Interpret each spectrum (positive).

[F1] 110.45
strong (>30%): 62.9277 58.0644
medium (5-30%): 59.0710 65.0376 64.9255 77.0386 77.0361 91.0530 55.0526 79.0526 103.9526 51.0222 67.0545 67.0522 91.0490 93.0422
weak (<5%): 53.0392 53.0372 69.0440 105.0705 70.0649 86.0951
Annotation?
No confident formula. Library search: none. tR 6.8 min.

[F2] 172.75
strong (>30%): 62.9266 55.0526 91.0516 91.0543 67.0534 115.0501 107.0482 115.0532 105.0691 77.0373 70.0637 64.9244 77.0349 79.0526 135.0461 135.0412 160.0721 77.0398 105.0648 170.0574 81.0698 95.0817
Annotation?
No confident formula. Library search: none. tR 6.8 min.

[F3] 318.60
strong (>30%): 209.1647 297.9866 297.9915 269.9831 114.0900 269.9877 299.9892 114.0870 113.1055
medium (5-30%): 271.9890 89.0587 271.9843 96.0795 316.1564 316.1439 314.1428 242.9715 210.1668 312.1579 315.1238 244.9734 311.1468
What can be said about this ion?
Reads as inorganic or metal-containing ion. A better scan would help confirm this. (p = 0.78). tR 6.8 min.

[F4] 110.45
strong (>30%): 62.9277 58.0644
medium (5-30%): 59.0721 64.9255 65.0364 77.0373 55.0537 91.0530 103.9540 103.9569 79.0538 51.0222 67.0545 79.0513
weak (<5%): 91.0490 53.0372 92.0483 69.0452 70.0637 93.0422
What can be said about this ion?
No confident formula. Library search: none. tR 6.8 min.

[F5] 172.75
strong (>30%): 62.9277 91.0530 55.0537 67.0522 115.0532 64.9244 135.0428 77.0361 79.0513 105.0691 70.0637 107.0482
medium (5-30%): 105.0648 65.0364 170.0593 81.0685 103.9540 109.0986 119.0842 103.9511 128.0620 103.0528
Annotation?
No confident formula. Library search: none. tR 6.8 min.

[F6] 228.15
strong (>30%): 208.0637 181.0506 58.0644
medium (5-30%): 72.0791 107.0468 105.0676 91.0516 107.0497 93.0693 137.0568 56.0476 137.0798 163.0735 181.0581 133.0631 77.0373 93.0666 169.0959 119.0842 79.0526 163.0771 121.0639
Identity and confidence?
No confident formula. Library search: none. tR 6.8 min.

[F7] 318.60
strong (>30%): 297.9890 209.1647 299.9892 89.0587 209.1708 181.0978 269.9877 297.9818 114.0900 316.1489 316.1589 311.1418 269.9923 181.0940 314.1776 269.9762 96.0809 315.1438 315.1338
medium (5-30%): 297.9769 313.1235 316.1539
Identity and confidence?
Reads as inorganic or metal-containing ion. A better scan would help confirm this. (p = 0.78). tR 6.8 min.

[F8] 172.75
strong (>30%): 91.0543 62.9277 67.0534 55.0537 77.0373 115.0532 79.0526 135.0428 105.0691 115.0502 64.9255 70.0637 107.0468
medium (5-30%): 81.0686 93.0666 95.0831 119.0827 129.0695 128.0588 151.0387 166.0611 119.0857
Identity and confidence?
No confident formula. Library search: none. tR 6.8 min.

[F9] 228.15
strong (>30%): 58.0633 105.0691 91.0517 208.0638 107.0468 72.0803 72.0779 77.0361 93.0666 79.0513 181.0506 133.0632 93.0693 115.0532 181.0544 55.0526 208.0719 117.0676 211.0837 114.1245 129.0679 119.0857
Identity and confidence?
Small ions: 119.0857 C9H11+. No confident formula. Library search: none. tR 6.8 min.

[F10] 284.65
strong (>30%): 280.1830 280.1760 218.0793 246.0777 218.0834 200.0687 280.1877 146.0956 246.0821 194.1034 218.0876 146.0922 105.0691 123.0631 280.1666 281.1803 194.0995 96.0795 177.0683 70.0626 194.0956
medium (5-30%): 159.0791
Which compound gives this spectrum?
No confident formula. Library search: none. tR 6.8 min.

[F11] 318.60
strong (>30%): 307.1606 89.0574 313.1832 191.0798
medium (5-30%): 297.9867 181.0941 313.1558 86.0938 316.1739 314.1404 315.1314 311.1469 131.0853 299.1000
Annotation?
Reads as inorganic or metal-containing ion. A better scan would help confirm this. (p = 0.78). tR 6.8 min.

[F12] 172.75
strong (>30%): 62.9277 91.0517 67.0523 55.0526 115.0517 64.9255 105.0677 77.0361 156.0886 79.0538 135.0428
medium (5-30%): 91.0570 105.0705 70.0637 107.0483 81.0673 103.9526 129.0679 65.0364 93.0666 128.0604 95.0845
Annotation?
No confident formula. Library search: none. tR 6.8 min.

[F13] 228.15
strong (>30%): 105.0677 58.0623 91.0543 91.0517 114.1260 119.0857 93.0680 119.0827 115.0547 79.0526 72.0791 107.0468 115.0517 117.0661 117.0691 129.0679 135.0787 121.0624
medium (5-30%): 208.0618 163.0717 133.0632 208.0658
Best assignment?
Small ions: 119.0857 C9H11+, 115.0547 C9H7+, 91.0543 C7H7+. No confident formula. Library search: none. tR 6.8 min.

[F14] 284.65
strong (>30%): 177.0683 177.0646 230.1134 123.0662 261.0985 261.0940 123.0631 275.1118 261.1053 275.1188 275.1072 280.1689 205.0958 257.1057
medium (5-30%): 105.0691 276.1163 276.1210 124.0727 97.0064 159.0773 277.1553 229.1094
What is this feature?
No confident formula. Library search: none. tR 6.8 min.

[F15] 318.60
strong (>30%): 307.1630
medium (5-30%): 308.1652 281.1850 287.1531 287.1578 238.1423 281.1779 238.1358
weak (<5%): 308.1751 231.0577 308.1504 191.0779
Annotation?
Reads as inorganic or metal-containing ion. A better scan would help confirm this. (p = 0.78). tR 6.8 min.

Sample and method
Source given for the study: Water
This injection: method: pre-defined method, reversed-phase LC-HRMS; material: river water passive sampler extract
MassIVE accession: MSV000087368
